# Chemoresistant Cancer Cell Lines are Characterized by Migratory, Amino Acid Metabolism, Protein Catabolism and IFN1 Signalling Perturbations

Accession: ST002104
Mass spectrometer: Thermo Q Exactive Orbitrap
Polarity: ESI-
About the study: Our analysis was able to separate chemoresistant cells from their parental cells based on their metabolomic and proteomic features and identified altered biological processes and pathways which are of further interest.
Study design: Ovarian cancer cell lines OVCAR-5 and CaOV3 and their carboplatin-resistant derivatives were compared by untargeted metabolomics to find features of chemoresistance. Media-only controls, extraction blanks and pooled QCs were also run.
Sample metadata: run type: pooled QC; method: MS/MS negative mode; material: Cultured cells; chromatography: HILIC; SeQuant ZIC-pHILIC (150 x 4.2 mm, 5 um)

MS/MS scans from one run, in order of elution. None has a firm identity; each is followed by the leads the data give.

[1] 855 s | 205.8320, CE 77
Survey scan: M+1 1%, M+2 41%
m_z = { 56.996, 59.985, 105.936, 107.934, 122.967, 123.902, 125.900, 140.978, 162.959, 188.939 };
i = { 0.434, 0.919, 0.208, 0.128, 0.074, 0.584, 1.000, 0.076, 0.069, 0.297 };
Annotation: Reads as inorganic or metal-containing ion.

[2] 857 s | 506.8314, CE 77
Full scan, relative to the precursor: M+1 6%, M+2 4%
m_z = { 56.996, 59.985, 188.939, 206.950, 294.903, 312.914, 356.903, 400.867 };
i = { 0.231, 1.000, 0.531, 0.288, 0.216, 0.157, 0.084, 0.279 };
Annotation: Reads as inorganic or metal-containing ion.

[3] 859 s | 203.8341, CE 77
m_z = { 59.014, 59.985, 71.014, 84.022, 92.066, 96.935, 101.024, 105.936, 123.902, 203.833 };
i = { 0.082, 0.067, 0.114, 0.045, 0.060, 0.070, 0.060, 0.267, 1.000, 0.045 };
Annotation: Reads as inorganic or metal-containing ion.

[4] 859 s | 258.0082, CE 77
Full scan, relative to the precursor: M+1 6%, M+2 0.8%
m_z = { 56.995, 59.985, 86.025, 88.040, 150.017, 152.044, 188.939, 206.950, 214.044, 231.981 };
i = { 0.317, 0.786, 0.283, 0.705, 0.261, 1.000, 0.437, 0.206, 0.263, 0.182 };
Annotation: Not annotated.

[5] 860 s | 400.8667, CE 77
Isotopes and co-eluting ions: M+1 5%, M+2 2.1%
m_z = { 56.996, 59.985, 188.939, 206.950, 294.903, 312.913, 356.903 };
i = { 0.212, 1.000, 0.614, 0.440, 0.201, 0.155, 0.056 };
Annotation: Reads as inorganic or metal-containing ion.

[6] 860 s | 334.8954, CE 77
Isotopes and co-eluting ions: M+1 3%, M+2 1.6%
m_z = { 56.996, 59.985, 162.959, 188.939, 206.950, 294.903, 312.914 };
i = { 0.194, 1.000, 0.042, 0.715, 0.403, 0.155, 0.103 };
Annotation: Reads as inorganic or metal-containing ion.

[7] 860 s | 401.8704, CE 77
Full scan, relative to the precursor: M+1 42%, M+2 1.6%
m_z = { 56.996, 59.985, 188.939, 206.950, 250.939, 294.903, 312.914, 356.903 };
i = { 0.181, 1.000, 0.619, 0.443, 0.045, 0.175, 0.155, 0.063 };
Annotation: Reads as inorganic or metal-containing ion.

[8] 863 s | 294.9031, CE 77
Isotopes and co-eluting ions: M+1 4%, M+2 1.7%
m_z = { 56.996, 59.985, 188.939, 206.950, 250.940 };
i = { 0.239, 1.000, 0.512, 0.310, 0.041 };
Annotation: Reads as inorganic or metal-containing ion.

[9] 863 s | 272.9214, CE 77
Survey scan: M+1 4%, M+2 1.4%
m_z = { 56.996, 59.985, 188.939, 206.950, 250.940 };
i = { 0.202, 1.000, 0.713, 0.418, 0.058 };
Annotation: Reads as inorganic or metal-containing ion.

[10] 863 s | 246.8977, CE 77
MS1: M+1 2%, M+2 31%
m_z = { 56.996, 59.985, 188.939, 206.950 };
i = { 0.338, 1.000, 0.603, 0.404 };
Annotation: Reads as inorganic or metal-containing ion.

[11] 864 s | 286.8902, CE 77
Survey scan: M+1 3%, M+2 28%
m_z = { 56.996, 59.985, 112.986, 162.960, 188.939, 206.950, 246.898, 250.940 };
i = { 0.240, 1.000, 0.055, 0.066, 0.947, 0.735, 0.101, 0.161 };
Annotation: Reads as inorganic or metal-containing ion.

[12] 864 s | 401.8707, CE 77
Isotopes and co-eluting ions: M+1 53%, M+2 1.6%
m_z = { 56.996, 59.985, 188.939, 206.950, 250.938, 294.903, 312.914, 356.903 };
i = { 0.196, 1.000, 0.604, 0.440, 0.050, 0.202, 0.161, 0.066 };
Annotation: Reads as inorganic or metal-containing ion.

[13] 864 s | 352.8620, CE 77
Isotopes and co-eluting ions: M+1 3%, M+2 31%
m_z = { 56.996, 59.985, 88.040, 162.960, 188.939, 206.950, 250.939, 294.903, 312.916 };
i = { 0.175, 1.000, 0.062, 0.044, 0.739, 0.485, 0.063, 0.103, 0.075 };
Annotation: Reads as inorganic or metal-containing ion.

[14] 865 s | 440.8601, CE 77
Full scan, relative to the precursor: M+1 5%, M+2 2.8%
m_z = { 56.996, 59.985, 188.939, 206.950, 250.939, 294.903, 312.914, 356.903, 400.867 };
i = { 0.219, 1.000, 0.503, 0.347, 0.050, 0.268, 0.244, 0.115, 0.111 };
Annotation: Reads as inorganic or metal-containing ion.

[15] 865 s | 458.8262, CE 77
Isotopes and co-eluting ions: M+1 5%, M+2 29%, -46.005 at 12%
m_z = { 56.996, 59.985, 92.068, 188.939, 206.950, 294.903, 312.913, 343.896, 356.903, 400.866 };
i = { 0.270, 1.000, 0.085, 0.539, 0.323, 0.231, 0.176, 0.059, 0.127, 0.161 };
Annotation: Reads as inorganic or metal-containing ion.

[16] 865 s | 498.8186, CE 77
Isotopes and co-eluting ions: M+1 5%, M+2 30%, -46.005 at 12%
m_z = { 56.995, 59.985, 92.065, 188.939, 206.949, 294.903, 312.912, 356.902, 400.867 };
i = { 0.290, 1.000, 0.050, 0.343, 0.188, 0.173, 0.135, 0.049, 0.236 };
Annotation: Reads as inorganic or metal-containing ion.

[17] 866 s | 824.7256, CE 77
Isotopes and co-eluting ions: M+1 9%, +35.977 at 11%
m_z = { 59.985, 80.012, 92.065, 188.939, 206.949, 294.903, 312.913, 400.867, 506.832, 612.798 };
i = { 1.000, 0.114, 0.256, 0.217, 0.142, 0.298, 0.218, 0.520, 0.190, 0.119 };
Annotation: Unassigned.

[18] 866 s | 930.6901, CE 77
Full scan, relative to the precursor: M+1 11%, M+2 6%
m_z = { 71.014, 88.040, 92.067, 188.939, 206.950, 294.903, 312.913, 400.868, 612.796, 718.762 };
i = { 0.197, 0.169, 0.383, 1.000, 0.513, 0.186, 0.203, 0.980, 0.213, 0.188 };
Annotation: Not annotated.

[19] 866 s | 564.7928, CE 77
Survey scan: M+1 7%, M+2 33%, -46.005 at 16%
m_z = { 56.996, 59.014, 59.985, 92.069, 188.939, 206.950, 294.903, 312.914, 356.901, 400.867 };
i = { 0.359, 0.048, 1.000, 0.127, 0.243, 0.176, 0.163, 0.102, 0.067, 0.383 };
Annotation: Reads as inorganic or metal-containing ion.

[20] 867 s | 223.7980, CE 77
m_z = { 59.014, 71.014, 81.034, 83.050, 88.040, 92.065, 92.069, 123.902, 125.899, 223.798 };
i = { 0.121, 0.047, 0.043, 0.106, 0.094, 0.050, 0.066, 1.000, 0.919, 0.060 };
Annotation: Not annotated.

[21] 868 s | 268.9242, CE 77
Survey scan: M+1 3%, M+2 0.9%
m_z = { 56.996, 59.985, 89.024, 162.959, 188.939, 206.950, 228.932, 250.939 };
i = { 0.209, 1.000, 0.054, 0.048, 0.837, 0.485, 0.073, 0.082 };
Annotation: Reads as inorganic or metal-containing ion.

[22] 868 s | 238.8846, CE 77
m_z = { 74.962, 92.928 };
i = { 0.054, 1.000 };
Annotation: Reads as inorganic or metal-containing ion.

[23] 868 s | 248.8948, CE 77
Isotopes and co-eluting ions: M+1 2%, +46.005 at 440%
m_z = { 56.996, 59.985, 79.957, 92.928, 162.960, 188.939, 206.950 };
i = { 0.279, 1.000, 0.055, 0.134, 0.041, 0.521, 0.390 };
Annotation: Reads as inorganic or metal-containing ion.

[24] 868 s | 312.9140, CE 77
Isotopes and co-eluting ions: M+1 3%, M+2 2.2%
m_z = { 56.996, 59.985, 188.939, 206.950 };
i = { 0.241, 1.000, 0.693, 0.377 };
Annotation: Reads as inorganic or metal-containing ion.

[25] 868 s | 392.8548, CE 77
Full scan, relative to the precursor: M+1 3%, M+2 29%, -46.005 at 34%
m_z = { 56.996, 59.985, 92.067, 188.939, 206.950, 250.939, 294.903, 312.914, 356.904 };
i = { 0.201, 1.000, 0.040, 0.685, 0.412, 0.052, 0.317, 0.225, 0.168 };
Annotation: Reads as inorganic or metal-containing ion.

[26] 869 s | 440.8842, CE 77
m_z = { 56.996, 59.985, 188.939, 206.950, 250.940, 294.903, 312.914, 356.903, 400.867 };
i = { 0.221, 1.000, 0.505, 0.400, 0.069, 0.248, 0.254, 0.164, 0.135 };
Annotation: Reads as inorganic or metal-containing ion. The spectrum may be mixed.

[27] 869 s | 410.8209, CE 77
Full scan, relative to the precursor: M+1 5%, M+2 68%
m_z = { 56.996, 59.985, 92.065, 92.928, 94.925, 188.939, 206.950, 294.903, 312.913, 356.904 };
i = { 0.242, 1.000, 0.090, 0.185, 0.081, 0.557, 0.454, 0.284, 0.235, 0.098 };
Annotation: Reads as inorganic or metal-containing ion.

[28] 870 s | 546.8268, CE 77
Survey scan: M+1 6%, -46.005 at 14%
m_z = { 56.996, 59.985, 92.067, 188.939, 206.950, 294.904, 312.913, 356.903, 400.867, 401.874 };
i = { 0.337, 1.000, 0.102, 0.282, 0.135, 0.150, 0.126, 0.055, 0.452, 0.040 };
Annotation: Reads as inorganic or metal-containing ion.

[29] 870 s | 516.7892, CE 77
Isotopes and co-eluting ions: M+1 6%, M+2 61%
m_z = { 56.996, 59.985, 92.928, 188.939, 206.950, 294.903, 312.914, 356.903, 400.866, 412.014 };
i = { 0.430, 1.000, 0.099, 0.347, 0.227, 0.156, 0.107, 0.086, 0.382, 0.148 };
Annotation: Reads as inorganic or metal-containing ion.

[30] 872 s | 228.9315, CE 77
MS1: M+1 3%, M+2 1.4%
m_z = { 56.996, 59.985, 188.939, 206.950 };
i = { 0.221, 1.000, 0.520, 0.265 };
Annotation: Reads as inorganic or metal-containing ion.

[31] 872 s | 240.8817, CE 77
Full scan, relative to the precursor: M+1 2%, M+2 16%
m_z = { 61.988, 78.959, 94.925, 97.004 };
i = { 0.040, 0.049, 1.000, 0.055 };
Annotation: Reads as inorganic or metal-containing ion.

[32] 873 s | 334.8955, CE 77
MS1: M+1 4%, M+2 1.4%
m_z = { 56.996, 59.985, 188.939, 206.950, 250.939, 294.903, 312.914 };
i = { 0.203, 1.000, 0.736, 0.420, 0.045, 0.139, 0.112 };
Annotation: Reads as inorganic or metal-containing ion.

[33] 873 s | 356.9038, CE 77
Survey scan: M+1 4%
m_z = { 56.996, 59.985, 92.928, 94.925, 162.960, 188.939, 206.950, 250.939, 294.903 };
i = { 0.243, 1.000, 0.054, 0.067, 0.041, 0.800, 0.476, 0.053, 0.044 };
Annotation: Reads as inorganic or metal-containing ion.

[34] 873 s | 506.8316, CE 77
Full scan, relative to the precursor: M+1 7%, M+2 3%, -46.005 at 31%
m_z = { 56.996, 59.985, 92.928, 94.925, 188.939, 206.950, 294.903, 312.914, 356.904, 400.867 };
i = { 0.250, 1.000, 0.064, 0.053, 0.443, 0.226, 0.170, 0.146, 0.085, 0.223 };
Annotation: Reads as inorganic or metal-containing ion.
